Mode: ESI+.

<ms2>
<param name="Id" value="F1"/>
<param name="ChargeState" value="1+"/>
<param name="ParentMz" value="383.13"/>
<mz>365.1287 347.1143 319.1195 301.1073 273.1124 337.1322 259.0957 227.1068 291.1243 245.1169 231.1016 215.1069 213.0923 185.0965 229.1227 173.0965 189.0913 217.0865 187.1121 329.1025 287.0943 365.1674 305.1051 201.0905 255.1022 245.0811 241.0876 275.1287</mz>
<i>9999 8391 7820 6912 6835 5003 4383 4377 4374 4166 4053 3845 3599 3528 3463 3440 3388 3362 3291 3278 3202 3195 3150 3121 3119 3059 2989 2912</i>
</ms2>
Probably not a sample metabolite as such: calcium adduct ion, CaC18H28O4Cl+. RT 3.7 min.

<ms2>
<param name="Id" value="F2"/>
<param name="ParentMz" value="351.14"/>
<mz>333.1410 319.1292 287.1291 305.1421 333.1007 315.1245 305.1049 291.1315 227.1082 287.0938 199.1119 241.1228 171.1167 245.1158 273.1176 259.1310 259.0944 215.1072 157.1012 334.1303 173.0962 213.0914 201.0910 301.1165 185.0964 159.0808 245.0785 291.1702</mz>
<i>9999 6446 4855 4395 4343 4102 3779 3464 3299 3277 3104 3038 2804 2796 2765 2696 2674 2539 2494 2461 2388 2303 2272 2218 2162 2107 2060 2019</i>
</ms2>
Probably not a sample metabolite as such: calcium adduct ion, CaC18H28O2Cl+. RT 3.7 min.

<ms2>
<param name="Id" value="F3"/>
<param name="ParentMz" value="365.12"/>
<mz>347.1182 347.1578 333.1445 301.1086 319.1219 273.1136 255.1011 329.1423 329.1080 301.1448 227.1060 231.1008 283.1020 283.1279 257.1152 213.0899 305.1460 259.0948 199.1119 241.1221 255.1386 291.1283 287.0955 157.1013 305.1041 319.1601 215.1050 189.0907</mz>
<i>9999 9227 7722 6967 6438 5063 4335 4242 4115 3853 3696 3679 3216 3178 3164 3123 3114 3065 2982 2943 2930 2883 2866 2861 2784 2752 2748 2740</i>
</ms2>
Probably not a sample metabolite as such: calcium adduct ion, CaC16H25N2O3S+. RT 3.7 min.

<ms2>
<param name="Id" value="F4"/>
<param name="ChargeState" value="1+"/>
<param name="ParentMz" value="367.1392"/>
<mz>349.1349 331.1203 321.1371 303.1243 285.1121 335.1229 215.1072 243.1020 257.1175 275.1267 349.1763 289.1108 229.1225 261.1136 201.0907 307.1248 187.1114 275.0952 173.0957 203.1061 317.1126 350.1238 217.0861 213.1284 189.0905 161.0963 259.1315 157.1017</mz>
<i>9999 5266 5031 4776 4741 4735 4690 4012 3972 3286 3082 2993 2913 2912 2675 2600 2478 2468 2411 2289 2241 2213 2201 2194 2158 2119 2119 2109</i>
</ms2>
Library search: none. No confident formula. RT 3.7 min.

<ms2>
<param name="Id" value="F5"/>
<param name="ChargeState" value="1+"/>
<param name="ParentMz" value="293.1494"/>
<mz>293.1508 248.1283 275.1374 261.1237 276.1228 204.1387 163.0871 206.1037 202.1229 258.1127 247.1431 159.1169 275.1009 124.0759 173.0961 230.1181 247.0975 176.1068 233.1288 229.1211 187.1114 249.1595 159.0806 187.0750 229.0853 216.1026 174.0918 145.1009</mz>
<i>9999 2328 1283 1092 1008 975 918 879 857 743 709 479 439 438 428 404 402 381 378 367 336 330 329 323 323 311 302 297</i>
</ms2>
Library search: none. No confident formula. Fragments with one fitting formula: 159.1169 C12H15+, 124.0759 C7H10NO+. RT 3.7 min.

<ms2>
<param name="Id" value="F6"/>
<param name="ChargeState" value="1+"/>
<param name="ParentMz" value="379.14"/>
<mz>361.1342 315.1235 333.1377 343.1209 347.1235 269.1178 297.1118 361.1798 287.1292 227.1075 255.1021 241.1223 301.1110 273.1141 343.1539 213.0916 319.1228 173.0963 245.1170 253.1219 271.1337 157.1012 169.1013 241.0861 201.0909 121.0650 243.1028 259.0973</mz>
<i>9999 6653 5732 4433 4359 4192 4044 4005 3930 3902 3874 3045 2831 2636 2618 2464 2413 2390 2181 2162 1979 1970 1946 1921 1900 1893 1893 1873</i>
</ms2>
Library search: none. No confident formula. Fragments with one fitting formula: 169.1013 C13H13+, 121.0650 C8H9O+. RT 3.7 min.

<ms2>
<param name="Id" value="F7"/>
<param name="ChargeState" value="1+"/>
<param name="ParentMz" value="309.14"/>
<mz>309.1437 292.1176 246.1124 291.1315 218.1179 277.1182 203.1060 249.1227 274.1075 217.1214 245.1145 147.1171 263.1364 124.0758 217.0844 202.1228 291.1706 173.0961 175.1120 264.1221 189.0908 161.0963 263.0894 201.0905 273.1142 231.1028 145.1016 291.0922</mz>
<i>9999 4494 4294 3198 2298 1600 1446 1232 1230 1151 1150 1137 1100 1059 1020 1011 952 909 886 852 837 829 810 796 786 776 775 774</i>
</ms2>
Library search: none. No confident formula. Fragments with one fitting formula: 145.1016 C11H13+, 124.0758 C7H10NO+. RT 3.8 min.

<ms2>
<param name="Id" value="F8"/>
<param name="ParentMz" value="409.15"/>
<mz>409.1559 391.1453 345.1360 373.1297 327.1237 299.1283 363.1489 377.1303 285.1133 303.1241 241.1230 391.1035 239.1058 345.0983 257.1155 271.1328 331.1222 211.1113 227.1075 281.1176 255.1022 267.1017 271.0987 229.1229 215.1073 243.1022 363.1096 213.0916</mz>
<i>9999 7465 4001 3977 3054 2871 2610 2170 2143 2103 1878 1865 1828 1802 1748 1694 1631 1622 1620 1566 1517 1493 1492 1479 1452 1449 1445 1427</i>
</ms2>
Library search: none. No confident formula. RT 3.8 min.

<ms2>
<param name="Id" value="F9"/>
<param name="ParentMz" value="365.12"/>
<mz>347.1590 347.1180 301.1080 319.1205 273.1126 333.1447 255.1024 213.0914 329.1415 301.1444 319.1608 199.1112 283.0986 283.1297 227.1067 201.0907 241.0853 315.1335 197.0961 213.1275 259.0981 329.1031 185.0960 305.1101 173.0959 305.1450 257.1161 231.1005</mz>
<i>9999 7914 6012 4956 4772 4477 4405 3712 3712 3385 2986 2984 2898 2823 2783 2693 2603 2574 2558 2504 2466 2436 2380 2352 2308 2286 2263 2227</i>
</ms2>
Probably not a sample metabolite as such: calcium adduct ion, CaC16H25N2O3S+. RT 3.8 min.

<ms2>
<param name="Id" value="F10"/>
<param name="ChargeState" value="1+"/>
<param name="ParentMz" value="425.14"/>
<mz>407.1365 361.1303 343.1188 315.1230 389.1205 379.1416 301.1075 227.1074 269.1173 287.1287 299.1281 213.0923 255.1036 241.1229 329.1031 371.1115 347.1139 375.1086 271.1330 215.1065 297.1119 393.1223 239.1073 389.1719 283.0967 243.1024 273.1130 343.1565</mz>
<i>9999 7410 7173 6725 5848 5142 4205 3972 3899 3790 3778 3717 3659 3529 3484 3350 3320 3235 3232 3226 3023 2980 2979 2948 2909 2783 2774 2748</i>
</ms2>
Probably not a sample metabolite as such: calcium adduct ion, CaC15H31NO8S+. This scan alone may not settle the call. RT 3.8 min.

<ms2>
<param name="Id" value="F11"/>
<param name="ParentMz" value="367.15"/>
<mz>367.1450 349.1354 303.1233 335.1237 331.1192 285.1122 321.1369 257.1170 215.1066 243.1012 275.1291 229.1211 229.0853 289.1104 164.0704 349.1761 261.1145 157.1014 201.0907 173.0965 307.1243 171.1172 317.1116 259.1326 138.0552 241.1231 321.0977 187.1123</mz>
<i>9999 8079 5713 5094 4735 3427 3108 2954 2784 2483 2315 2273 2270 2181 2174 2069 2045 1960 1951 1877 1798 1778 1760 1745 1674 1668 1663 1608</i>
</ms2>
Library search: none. No confident formula. Fragments with one fitting formula: 138.0552 C7H8NO2+. RT 3.9 min.

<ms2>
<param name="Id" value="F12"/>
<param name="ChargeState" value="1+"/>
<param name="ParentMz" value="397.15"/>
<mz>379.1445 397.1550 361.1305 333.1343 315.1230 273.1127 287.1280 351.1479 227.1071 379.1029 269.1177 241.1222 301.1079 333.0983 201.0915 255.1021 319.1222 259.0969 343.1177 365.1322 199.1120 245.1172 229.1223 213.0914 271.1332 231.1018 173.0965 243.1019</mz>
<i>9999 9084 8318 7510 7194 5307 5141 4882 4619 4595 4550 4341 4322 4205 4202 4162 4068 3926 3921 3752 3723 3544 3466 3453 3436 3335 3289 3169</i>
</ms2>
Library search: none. No confident formula. RT 3.9 min.

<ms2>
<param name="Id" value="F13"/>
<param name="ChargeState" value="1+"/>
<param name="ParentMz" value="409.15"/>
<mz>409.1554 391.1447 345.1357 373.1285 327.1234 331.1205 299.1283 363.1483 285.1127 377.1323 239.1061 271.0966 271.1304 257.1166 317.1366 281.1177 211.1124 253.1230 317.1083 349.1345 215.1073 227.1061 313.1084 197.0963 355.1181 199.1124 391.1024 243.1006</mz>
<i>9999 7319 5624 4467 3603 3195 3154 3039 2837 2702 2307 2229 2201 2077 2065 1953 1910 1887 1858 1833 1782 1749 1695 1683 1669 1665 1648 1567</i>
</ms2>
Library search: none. No confident formula. RT 3.9 min.

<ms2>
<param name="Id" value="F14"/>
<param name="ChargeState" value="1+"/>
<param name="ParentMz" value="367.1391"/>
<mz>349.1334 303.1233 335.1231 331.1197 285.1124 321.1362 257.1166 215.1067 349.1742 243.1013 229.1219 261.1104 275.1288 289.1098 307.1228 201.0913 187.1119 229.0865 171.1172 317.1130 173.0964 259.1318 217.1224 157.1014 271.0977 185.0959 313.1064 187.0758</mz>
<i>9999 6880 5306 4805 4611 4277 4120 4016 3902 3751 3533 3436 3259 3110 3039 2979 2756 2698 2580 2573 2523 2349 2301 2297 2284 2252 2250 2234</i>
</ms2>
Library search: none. No confident formula. Fragments with one fitting formula: 171.1172 C13H15+. RT 3.9 min.

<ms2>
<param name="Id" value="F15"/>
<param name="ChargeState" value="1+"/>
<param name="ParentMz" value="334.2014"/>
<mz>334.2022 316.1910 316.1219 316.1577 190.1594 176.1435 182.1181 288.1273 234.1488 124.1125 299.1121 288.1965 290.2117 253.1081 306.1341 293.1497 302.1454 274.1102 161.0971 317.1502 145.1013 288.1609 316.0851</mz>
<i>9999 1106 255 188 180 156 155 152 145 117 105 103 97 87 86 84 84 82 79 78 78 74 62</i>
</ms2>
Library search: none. No confident formula. Fragments with one fitting formula: 145.1013 C11H13+, 124.1125 C8H14N+. RT 3.9 min.

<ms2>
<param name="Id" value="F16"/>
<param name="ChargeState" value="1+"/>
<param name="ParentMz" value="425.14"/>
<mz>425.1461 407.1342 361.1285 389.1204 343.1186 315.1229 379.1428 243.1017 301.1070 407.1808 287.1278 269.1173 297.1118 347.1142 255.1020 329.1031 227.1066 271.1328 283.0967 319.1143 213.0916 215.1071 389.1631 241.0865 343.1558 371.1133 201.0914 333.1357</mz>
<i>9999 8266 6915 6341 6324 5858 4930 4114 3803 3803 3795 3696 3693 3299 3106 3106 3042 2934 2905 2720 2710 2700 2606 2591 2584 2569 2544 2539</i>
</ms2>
Probably not a sample metabolite as such: calcium adduct ion, CaC15H31NO8S+. RT 3.9 min.

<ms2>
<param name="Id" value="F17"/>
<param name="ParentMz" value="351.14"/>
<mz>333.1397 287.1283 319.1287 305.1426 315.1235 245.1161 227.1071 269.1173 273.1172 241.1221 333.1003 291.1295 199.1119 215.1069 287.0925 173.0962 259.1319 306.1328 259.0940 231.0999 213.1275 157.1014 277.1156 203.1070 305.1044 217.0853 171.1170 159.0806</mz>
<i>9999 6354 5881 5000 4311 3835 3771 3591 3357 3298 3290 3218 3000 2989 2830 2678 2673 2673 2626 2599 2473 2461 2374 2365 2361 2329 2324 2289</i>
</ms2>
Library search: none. No confident formula. Fragments with one fitting formula: 171.1170 C13H15+. RT 4.0 min.

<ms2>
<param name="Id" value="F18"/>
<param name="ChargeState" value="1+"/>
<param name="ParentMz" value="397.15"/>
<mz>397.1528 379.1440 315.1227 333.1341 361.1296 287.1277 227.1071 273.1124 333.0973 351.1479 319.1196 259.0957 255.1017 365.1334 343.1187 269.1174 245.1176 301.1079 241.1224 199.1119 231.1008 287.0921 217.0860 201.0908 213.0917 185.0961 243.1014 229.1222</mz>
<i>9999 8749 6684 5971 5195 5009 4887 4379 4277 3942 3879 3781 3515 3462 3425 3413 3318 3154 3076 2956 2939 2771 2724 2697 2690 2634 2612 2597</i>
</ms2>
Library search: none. No confident formula. RT 4.0 min.

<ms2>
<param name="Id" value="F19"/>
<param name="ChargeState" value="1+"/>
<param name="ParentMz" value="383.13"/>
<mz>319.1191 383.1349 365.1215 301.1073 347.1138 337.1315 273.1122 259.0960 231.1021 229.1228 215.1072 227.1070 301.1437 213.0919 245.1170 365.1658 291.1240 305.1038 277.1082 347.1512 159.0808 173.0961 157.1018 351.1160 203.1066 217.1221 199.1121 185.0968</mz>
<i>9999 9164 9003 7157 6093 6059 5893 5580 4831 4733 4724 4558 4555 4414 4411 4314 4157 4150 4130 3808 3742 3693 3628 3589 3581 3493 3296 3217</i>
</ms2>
Probably not a sample metabolite as such: calcium adduct ion, CaC18H28O4Cl+. RT 4.0 min.

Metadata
Source given for the study: environmental samples
MS platform: Q Exactive
This injection: extract: PPL solid-phase extraction, methanol elution; latitude and longitude as deposited: 34.85 N, 121.45 W; material: seawater dissolved organic matter; method: C18 reverse phase, positive ESI, Q Exactive
Dataset: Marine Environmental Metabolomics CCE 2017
